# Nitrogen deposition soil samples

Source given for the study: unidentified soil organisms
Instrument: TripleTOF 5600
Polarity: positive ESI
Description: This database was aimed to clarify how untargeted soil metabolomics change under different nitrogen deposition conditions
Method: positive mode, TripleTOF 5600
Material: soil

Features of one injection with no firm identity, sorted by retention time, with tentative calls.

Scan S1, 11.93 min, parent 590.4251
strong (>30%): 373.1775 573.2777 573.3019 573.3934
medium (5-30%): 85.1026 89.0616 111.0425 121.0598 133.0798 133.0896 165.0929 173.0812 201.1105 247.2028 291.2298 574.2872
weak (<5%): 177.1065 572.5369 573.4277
Best ion formula, uncertain: C31H60NO9+. A better scan would help confirm this.

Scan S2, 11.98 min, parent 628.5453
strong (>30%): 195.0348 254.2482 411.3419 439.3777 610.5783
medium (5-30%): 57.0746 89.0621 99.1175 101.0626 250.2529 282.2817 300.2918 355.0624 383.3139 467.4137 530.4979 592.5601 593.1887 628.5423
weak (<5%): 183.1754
Best ion formula, uncertain: C37H74NO6+.

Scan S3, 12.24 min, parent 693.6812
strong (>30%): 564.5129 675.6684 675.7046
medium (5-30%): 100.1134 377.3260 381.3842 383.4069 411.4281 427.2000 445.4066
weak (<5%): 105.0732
Mass differences fit H2O to 675.6684. Fragments with one fitting formula: 100.1134 C6H14N+. Formula: undetermined. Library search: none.

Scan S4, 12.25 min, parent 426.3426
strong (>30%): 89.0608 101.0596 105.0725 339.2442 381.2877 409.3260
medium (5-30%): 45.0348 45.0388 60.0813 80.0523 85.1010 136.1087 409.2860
Mass differences fit C2H7N to 381.2877. Fragments with one fitting formula: 89.0608 C4H9O2+, 85.1010 C6H13+, 60.0813 C3H10N+, 45.0348 C2H5O+. Often a marker: 89.0608 (polyethylene glycol unit); isomers are possible. Formula: undetermined. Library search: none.

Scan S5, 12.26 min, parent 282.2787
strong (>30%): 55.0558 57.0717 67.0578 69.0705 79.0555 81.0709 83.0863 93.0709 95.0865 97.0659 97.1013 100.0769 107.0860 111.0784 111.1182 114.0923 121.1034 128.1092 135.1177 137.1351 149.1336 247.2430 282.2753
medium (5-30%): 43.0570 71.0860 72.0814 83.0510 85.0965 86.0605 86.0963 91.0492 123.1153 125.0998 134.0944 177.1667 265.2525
A weak lead: FA 18:1 amide, C18H35NO, [M+H]+. Confidence 0.54.
Peaks:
- 265.2525: C18H33O+ (NH3 lost)
- 247.2430: C18H31+ (H2O + NH3 lost)
- 149.1336: C11H17+
- 135.1177: C10H15+
- 114.0923: C6H12NO+
- 111.1182: C8H15+
- 107.0860: C8H11+
- 100.0769: C5H10NO+
- 97.1013: C7H13+
- 97.0659: C6H9O+
- 95.0865: C7H11+
- 93.0709: C7H9+
- 86.0963: C5H12N+
- 86.0605: C4H8NO+
- 83.0863: C6H11+
- 81.0709: C6H9+
- 79.0555: C6H7+
- 72.0814: C4H10N+
- 71.0860: C5H11+
- 69.0705: C5H9+
- 55.0558: C4H7+

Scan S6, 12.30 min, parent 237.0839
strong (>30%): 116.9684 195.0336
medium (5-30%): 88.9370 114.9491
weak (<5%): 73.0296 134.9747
Reads as calcium adduct ion (CaC8H21O3S+). Confidence 0.93.

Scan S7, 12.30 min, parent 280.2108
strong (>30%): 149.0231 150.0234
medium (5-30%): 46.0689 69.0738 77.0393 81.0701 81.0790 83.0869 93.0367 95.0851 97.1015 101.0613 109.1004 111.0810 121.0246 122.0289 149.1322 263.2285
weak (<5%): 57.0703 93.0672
Fragments with one fitting formula: 97.1015 C7H13+, 83.0869 C6H11+, 81.0701 C6H9+, 77.0393 C6H5+. Formula: undetermined. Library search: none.

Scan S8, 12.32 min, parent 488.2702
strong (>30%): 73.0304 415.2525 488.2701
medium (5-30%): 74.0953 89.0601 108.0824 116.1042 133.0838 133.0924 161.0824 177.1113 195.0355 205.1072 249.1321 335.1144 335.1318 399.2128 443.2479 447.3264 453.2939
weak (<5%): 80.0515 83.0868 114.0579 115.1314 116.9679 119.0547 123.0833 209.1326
Best ion formula, uncertain: C20H42NO12+. Confidence 0.58.
Peaks:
- 488.2701: precursor
- 443.2479: C19H39O11+ (CH3NO lost)
- 415.2525: C18H39O10+ (C2H3NO2 lost)
- 249.1321: C11H21O6+
- 209.1326: C16H17+
- 205.1072: C9H17O5+
- 177.1113: C8H17O4+
- 161.0824: C7H13O4+
- 89.0601: C4H9O2+
- 83.0868: C6H11+

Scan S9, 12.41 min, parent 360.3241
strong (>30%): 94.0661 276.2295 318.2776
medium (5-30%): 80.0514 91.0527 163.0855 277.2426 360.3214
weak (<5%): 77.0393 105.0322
Mass differences fit C3H6 to 318.2776. Fragments with one fitting formula: 94.0661 C6H8N+. Formula: undetermined. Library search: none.

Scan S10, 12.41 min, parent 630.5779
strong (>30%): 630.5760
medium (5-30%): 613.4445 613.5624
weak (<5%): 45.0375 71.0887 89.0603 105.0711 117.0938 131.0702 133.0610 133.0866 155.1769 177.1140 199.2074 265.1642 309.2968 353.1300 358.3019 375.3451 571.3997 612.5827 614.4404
The ion is C39H77NNaO3+. This ion alone may not settle the call.

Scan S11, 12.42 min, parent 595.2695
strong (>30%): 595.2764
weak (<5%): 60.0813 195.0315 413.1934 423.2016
Best ion formula, uncertain: C28H44NaO12+. This ion alone may not settle the call. Confidence 0.67.
Peaks:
- 595.2764: precursor
- 413.1934: C22H30NaO6+

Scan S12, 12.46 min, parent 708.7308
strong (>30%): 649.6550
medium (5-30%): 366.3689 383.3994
Mass differences fit C3H9N to 649.6550. Tentative formulas, best first: C50H94N+ (score 0.13, explains 48%). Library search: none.

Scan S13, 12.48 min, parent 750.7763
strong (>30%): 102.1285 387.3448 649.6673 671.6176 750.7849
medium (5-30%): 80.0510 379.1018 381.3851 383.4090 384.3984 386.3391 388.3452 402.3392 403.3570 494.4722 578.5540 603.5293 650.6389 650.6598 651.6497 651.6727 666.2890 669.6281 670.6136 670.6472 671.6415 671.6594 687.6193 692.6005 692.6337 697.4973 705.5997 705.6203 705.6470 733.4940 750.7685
Fragments with one fitting formula: 102.1285 C6H16N+, 80.0510 C5H6N+. Formula: undetermined. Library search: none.

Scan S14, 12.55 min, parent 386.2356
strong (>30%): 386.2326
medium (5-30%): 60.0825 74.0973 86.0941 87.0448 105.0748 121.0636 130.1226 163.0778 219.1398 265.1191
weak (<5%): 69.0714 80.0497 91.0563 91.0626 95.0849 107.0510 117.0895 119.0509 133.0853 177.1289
Fragments with one fitting formula: 87.0448 C4H7O2+, 80.0497 C5H6N+, 74.0973 C4H12N+, 69.0714 C5H9+. Formula: undetermined. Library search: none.

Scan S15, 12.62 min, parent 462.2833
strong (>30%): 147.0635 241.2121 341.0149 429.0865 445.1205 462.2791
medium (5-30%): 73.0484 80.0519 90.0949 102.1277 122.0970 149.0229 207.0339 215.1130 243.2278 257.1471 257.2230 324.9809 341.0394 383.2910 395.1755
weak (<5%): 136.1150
Fragments with one fitting formula: 122.0970 C8H12N+, 102.1277 C6H16N+. Formula: undetermined. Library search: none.
